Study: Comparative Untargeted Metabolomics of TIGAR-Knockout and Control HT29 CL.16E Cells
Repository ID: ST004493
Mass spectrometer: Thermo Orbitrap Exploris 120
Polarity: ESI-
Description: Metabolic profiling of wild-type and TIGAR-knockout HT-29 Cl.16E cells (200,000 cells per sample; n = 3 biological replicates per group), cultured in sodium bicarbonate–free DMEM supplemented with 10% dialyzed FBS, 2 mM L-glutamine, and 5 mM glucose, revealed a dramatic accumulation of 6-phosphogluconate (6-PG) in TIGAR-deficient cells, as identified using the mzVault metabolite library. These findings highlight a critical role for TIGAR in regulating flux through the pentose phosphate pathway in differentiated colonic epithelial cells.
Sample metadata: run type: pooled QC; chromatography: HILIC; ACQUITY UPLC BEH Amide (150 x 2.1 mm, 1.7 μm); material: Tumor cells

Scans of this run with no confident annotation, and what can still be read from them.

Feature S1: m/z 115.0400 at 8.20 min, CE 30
m=71.014 i=80.90 <C3H3O2- (loss of C2H4O)>
m=74.994 i=63.60
m=97.030 i=48.94 <C5H5O2- (loss of H2O)>
m=115.040 i=100.00 <precursor>
Result: Ion C5H7O3-, likely [M-H]- of C5H8O3; structure open. Confidence 0.90. The spectrum may be mixed.
Possible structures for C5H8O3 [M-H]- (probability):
- 4-hydroxy-2-oxopentanal, CC(O)CC(=O)C=O (in silico) (0.07)
- 4-hydroxy-3-methylbut-2-enoic acid, CC(=CC(=O)O)CO (0.04)
- not listed (0.89)

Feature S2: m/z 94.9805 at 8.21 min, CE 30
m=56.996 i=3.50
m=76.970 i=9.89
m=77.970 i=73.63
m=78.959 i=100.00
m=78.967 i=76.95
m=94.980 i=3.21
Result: Reads as inorganic or metal-containing ion. Confidence 0.80.

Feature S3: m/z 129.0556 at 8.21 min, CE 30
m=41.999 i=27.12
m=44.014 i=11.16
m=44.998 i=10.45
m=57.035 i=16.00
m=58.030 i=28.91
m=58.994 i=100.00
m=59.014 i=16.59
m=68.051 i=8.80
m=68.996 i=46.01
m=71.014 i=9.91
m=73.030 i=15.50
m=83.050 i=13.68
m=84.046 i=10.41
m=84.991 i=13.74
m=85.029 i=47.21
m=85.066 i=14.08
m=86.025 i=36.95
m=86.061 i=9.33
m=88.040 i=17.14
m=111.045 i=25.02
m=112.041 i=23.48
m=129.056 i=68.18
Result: Ion formula C6H9O3-; adduct and structure open. The spectrum may be mixed.

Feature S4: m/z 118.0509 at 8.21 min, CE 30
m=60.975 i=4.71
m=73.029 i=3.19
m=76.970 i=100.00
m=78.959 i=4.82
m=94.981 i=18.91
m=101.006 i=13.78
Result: Best ion formula, uncertain: C4H8NO3-. Some main peaks are unassigned, so the spectrum may be mixed. The spectrum may be mixed.

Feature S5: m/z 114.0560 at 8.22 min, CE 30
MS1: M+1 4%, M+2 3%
m=41.999 i=8.17 <CNO- (loss of C4H8O)>
m=68.996 i=9.08
m=71.014 i=3.71 <C3H3O2- (loss of C2H5N)>
m=71.050 i=4.09 <C4H7O- (loss of HNCO)>
m=85.030 i=4.10 <C4H5O2- (loss of CH3N)>
m=97.029 i=4.78 <C5H5O2- (loss of NH3)>
m=100.036 i=3.52
m=114.056 i=100.00 <precursor>
Result: Ion formula C5H8NO2-; adduct and structure open. Confidence 1.00.

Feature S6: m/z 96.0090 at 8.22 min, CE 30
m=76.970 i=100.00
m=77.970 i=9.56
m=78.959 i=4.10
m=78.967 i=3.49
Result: Best ion formula, uncertain: C4H2NO2-. Some main peaks are unassigned, so the spectrum may be mixed. The spectrum may be mixed.

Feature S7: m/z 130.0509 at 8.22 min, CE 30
m=41.999 i=6.04 <CNO- (loss of C4H8O2)>
m=44.014 i=3.00 <CH2NO- (loss of C4H6O2)>
m=57.035 i=3.15 <C3H5O- (loss of C2H3NO2)>
m=58.030 i=8.42 <C2H4NO- (loss of C3H4O2)>
m=58.994 i=10.30
m=59.014 i=6.12 <C2H3O2- (loss of C3H5NO)>
m=68.996 i=6.37
m=71.014 i=3.57 <C3H3O2- (loss of C2H5NO)>
m=73.030 i=7.24 <C3H5O2- (loss of C2H3NO)>
m=83.050 i=3.24
m=84.045 i=3.73 <C4H6NO- (loss of CH2O2)>
m=85.030 i=9.46 <C4H5O2- (loss of CH3NO)>
m=85.066 i=3.64
m=86.024 i=8.42 <C3H4NO2- (loss of C2H4O)>
m=86.061 i=3.15 <C4H8NO- (loss of CO2)>
m=88.040 i=5.34 <C3H6NO2- (loss of C2H2O)>
m=90.971 i=3.58
m=112.040 i=10.72 <C5H6NO2- (loss of H2O)>
m=113.035 i=3.42
m=114.019 i=5.03 <C4H4NO3- (loss of CH4)>
m=128.035 i=19.59
m=130.051 i=100.00 <precursor>
Result: Ion formula C5H8NO3-; adduct and structure open. Confidence 1.00.

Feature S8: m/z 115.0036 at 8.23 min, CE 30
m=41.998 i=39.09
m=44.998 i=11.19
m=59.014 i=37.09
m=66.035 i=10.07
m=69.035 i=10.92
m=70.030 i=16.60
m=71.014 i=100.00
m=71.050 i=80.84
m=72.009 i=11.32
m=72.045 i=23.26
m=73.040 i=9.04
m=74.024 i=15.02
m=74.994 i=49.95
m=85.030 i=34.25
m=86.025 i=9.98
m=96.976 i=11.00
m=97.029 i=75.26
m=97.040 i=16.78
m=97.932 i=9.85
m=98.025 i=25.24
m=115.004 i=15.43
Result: Ion formula C4H3O4-; adduct and structure open. The spectrum may be mixed.

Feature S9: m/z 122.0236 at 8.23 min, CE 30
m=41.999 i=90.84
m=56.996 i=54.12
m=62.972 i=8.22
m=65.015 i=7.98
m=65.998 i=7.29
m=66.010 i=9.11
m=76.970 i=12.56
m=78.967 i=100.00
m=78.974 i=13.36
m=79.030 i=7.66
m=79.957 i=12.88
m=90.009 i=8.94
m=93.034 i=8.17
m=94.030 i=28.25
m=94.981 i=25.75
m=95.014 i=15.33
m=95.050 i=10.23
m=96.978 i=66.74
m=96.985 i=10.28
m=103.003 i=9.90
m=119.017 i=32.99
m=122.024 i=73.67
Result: Low-mass fragments fit 95.014 C5H3O2-, 94.030 C5H4NO-. No confident formula. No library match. The spectrum may be mixed.

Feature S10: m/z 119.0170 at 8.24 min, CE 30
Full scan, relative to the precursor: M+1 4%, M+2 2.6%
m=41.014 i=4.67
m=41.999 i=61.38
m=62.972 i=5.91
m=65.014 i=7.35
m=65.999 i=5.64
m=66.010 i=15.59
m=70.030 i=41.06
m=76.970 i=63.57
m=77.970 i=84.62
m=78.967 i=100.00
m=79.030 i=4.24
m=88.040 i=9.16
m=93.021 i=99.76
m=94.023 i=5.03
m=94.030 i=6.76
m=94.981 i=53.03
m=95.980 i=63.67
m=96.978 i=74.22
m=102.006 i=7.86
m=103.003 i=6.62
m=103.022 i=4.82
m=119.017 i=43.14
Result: Neutral losses: C3H6 to 76.970. No confident formula. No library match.

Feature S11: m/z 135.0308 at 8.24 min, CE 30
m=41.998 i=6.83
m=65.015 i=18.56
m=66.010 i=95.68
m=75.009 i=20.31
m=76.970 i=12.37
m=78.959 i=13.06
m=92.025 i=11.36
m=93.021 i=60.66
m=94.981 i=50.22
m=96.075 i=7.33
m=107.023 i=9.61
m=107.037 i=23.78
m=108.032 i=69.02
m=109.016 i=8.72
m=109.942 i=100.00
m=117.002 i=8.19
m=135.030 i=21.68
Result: Best ion formula, uncertain: C5H3N4O-. The spectrum may be mixed.

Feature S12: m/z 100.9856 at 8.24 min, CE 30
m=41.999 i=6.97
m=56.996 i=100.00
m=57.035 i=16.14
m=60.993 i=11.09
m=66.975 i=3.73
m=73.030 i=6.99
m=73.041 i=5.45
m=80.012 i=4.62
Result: Neutral losses: CO2 to 56.996. No confident formula. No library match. The spectrum may be mixed.

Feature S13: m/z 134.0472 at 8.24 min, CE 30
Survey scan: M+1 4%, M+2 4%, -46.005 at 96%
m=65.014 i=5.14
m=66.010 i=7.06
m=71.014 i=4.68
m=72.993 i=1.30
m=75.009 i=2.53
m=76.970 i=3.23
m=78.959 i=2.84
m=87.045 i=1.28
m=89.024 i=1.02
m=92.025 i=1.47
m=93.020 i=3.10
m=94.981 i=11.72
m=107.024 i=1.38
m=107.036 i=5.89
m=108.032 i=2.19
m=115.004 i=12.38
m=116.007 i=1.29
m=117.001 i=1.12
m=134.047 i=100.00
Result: Ion formula C5H4N5-; adduct and structure open.

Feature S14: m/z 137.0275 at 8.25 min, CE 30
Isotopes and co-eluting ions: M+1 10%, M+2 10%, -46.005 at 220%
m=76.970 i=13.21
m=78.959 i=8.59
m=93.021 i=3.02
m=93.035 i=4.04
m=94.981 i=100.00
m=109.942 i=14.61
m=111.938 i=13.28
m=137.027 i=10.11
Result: Reads as inorganic or metal-containing ion. Confidence 0.80.

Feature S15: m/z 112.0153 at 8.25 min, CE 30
m=41.015 i=58.78
m=41.999 i=100.00 <CNO- (loss of C2H2N2O)>
m=67.030 i=8.19
m=68.002 i=29.37 <C2N2O-•>
m=68.014 i=11.28
m=68.025 i=10.83
m=68.996 i=28.49
m=85.029 i=9.62
m=112.015 i=76.48 <precursor>
Result: Ion C3H2N3O2-, likely [M-H]- of C3H3N3O2; structure open. Confidence 0.87. The spectrum may be mixed.
Possible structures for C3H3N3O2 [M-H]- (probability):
- 2-amino-1H-imidazole-4,5-dione, NC1=NC(=O)C(=O)N1 (0.19)
- 1H-1,3,5-triazine-2,4-dione, O=c1nc[nH]c(=O)[nH]1 (0.10)
- 2H-1,2,4-triazine-3,5-dione, O=c1cn[nH]c(=O)[nH]1 (0.06)
- not listed (0.65)

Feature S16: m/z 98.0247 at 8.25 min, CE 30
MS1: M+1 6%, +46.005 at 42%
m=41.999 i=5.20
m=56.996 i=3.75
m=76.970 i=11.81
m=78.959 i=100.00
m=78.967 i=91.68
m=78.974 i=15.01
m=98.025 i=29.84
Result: Best ion formula, uncertain: C4H4NO2-.

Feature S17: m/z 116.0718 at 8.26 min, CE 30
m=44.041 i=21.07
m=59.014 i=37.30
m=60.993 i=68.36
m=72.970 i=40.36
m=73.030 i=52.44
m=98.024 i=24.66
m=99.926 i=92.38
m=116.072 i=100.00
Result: Low-mass fragments fit 73.030 C3H5O2-, 59.014 C2H3O2-. No confident formula. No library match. The spectrum may be mixed.

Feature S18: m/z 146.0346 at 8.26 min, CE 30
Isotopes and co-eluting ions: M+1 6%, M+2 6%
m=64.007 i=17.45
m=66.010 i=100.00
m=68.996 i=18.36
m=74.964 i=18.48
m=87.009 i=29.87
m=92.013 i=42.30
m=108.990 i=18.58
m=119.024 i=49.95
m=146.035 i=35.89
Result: Neutral losses: HCN to 119.024. Low-mass fragments fit 87.009 C3H3O3-. No confident formula. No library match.

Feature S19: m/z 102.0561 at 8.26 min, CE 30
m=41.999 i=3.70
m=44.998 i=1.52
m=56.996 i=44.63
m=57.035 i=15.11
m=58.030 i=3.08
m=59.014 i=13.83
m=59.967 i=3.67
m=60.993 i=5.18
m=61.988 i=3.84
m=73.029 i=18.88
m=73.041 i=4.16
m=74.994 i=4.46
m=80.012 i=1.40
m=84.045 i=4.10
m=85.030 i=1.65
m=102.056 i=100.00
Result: Ion C4H8NO2-, likely [M-H]- of C4H9NO2; structure open.

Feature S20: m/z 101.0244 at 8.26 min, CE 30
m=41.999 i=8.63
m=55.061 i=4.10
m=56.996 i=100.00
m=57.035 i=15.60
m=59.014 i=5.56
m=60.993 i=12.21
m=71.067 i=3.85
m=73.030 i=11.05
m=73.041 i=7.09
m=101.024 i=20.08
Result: Ion formula C4H5O3-; adduct and structure open. Some main peaks are unassigned, so the spectrum may be mixed. The spectrum may be mixed.

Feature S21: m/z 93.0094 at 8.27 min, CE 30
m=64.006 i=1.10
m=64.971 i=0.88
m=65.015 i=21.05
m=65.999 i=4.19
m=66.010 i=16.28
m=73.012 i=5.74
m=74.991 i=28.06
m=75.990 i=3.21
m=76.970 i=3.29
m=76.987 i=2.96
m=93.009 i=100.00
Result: Neutral losses: CO to 65.015. No confident formula. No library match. The spectrum may be mixed.

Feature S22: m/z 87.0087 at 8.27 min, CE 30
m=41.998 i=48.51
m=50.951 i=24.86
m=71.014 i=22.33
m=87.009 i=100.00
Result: Best ion formula, uncertain: C3H3O3-. The spectrum may be mixed.
